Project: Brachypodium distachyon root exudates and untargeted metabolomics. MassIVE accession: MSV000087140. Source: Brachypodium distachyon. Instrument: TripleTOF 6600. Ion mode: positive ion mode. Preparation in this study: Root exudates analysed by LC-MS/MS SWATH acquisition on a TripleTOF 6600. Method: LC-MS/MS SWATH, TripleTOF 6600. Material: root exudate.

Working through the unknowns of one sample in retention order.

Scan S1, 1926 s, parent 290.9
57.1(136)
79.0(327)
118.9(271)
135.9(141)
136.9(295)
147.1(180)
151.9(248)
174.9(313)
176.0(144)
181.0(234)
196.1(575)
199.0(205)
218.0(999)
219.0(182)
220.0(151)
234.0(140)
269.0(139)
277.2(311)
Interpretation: Reads as inorganic or metal-containing ion. A better scan would help confirm this.

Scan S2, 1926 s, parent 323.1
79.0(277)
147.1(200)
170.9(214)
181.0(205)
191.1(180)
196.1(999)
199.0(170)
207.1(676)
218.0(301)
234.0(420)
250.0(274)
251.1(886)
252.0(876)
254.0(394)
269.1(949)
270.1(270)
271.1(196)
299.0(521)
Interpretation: Reads as metal adduct ion.

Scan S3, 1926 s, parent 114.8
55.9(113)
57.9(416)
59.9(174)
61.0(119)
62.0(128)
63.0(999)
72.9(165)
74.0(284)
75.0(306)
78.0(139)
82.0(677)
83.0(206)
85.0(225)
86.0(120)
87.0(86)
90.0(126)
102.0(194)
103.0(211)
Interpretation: Reads as inorganic or metal-containing ion.

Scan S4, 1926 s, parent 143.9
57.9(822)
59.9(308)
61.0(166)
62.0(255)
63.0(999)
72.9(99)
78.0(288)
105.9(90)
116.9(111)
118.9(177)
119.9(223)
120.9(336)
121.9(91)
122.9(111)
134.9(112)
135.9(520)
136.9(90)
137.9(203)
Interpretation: Reads as inorganic or metal-containing ion.

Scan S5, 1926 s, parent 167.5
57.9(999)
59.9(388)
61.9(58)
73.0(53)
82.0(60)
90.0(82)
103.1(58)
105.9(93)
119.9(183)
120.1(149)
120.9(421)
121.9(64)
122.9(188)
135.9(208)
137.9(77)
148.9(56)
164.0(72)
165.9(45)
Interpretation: Reads as inorganic or metal-containing ion.

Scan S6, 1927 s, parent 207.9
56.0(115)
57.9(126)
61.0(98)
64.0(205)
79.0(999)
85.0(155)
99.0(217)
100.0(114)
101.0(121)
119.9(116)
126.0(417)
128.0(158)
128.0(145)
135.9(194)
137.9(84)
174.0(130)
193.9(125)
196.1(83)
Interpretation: Reads as inorganic or metal-containing ion.

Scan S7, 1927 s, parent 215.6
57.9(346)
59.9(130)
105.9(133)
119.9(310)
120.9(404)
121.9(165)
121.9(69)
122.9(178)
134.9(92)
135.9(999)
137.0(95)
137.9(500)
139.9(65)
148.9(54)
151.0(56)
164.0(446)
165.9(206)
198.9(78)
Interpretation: Reads as inorganic or metal-containing ion.

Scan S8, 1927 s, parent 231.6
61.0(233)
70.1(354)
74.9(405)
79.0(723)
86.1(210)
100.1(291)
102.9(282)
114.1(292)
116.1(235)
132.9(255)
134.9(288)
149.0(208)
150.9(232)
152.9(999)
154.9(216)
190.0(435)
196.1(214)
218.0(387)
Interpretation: Reads as inorganic or metal-containing ion.

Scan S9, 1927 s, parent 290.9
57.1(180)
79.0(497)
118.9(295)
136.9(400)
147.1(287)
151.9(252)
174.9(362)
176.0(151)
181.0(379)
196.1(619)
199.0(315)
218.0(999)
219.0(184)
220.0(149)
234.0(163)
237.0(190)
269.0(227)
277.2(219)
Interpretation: Reads as inorganic or metal-containing ion. A better scan would help confirm this.

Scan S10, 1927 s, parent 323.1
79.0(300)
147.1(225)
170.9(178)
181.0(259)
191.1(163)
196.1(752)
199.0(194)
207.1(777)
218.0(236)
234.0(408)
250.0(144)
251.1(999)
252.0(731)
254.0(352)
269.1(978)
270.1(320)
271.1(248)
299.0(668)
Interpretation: Reads as metal adduct ion.

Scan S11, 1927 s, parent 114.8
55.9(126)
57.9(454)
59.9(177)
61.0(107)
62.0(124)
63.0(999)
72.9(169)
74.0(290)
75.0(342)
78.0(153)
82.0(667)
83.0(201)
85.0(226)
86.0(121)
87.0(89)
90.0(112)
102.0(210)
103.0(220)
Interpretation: Reads as inorganic or metal-containing ion.

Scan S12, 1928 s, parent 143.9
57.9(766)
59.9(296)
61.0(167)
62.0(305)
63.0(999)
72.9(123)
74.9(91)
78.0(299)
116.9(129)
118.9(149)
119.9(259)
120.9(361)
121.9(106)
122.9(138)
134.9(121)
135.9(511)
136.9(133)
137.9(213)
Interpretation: Reads as inorganic or metal-containing ion.

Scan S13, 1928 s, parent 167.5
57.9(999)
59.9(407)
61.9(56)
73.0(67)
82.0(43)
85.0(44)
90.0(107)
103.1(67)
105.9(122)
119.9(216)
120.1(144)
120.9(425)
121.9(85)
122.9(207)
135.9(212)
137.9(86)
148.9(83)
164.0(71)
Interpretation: Reads as inorganic or metal-containing ion.

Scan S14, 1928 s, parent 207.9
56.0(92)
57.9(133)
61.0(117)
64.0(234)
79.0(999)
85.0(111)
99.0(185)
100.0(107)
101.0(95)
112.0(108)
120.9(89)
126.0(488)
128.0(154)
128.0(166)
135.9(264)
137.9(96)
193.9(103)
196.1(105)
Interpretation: Reads as inorganic or metal-containing ion.

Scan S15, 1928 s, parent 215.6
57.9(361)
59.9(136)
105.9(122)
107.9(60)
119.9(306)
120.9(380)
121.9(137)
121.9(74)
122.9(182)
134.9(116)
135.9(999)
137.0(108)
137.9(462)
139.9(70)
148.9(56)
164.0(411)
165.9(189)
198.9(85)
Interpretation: Reads as inorganic or metal-containing ion.
